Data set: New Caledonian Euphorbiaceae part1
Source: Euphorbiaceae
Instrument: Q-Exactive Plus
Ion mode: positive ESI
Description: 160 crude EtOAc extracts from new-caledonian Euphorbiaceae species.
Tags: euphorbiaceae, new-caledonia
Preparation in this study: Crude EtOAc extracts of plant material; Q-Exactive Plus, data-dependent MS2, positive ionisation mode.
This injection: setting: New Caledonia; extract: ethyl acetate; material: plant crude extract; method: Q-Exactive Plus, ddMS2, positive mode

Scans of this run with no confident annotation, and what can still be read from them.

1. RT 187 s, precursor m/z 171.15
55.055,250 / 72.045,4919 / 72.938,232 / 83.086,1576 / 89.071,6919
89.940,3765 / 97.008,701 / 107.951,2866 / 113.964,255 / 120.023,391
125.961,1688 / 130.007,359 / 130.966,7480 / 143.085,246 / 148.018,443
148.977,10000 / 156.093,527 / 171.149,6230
Low-mass fragments fit 89.071 C3H9N2O+, 83.086 C6H11+, 72.045 C3H6NO+. Formula: undetermined. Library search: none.

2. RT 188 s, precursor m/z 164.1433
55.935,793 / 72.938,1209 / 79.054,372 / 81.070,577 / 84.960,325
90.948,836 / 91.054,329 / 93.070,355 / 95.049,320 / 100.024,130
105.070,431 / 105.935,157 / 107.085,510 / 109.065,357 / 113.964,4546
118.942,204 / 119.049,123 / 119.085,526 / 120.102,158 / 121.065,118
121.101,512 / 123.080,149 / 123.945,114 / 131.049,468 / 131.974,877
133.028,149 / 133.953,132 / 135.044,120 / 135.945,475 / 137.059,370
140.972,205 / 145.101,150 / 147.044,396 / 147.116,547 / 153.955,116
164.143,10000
Low-mass fragments fit 119.085 C9H11+, 107.085 C8H11+, 105.070 C8H9+, 93.070 C7H9+, 91.054 C7H7+, 81.070 C6H9+, 79.054 C6H7+. Formula: undetermined. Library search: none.

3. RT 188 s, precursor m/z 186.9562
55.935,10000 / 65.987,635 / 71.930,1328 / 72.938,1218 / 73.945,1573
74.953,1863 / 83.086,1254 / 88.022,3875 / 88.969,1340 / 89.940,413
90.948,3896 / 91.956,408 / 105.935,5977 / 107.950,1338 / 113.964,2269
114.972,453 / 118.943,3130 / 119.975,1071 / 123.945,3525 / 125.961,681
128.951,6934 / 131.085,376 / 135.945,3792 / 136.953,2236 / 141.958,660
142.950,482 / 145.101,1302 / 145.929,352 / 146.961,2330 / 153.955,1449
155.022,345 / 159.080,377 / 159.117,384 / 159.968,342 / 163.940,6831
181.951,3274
Likely inorganic or metal-containing ion. (p = 0.80)

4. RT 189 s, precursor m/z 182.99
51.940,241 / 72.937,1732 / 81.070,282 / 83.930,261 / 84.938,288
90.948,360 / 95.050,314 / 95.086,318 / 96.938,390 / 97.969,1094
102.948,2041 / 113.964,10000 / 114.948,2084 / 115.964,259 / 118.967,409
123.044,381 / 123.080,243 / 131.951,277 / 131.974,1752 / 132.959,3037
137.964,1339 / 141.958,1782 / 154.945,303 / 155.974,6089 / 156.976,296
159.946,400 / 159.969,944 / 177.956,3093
Likely inorganic or metal-containing ion. (p = 0.80)

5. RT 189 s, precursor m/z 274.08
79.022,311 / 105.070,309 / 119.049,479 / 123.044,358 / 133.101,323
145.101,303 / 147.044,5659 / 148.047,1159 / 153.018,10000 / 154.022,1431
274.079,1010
Formula: undetermined. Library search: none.

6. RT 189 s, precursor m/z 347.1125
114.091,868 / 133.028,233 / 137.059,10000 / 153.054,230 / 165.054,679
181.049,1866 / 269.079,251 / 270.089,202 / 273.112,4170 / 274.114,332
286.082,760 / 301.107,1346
Low-mass fragments fit 114.091 C6H12NO+. Formula: undetermined. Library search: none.

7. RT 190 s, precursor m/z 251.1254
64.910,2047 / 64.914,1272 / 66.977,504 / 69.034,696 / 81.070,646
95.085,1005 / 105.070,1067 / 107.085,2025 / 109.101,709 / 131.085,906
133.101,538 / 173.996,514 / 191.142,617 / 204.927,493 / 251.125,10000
Low-mass fragments fit 133.101 C10H13+, 109.101 C8H13+, 107.085 C8H11+, 95.085 C7H11+, 81.070 C6H9+, 69.034 C4H5O+. Formula: undetermined. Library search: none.

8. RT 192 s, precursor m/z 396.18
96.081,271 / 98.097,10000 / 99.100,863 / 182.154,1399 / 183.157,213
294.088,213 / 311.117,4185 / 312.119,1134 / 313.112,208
Low-mass fragments fit 98.097 C6H12N+. Formula: undetermined. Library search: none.

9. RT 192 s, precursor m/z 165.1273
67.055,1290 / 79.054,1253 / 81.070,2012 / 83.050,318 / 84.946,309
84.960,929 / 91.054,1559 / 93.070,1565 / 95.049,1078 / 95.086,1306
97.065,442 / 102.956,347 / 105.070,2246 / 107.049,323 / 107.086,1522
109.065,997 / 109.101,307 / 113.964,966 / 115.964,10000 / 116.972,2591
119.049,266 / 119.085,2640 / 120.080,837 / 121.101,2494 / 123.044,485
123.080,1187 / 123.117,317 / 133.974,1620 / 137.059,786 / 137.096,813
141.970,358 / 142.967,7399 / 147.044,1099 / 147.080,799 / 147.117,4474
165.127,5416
Low-mass fragments fit 147.117 C11H15+, 137.096 C9H13O+, 120.080 C8H10N+, 119.085 C9H11+, 109.065 C7H9O+, 107.086 C8H11+, 105.070 C8H9+, 95.086 C7H11+, 95.049 C6H7O+, 93.070 C7H9+, 91.054 C7H7+, 81.070 C6H9+, 79.054 C6H7+, 67.055 C5H7+. Formula: undetermined. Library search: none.

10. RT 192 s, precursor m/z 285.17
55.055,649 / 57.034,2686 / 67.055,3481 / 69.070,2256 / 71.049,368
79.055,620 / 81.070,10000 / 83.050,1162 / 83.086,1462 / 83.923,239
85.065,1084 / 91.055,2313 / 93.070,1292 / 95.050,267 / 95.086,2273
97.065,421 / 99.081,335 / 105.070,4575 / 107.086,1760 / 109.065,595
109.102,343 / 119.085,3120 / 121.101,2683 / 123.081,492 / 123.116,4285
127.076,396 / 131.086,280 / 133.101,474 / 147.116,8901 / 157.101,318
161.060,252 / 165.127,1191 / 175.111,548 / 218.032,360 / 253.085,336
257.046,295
Low-mass fragments fit 165.127 C11H17O+, 147.116 C11H15+, 123.116 C9H15+, 119.085 C9H11+, 109.065 C7H9O+, 107.086 C8H11+, 105.070 C8H9+, 95.086 C7H11+, 93.070 C7H9+, 91.055 C7H7+, 85.065 C5H9O+, 83.086 C6H11+, 83.050 C5H7O+, 81.070 C6H9+, 79.055 C6H7+, 69.070 C5H9+, 67.055 C5H7+, 57.034 C3H5O+. Formula: undetermined. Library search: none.

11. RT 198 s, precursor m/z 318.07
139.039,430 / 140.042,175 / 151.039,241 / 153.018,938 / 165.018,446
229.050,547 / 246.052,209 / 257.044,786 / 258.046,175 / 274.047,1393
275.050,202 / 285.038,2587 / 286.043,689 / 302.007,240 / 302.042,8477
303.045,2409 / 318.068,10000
Low-mass fragments fit 165.018 C8H5O4+, 139.039 C7H7O3+. Formula: undetermined. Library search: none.

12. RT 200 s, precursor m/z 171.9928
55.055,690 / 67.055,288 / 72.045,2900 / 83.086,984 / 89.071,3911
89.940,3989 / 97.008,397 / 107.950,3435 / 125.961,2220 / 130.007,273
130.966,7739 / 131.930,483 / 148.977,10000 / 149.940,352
Likely inorganic or metal-containing ion. (p = 0.80)

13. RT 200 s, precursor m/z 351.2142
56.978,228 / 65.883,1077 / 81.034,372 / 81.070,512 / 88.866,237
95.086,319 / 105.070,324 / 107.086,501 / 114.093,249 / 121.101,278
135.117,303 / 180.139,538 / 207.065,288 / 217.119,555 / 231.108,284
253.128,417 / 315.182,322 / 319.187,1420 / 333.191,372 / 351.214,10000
Low-mass fragments fit 135.117 C10H15+, 107.086 C8H11+, 105.070 C8H9+, 95.086 C7H11+, 81.070 C6H9+, 81.034 C5H5O+. Formula: undetermined. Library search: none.

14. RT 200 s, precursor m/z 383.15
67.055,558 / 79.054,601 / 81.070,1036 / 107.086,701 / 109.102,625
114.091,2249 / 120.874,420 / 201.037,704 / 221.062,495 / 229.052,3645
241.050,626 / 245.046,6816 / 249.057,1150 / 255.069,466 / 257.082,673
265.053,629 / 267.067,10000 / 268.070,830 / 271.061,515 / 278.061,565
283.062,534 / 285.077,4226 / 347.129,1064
Low-mass fragments fit 114.091 C6H12NO+, 109.102 C8H13+, 107.086 C8H11+, 81.070 C6H9+, 79.054 C6H7+, 67.055 C5H7+. Formula: undetermined. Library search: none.

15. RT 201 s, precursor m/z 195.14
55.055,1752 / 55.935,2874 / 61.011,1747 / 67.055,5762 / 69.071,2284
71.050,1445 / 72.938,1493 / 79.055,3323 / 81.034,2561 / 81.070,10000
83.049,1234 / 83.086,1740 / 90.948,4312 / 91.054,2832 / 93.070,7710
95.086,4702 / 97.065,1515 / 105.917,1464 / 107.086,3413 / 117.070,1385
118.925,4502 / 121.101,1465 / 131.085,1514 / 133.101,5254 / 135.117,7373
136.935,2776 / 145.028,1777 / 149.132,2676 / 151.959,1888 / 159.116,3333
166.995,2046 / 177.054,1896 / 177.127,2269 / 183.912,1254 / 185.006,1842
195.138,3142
Low-mass fragments fit 107.086 C8H11+, 95.086 C7H11+, 93.070 C7H9+, 91.054 C7H7+, 83.086 C6H11+, 83.049 C5H7O+, 81.070 C6H9+, 81.034 C5H5O+, 79.055 C6H7+, 71.050 C4H7O+, 69.071 C5H9+, 67.055 C5H7+, 55.055 C4H7+. Formula: undetermined. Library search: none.

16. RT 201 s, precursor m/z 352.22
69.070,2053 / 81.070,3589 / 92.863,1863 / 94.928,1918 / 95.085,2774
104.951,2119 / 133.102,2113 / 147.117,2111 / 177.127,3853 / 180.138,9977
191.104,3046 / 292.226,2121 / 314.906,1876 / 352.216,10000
Ion formula probably C20H31O5+. What was isolated is the M+1 isotope of that ion.
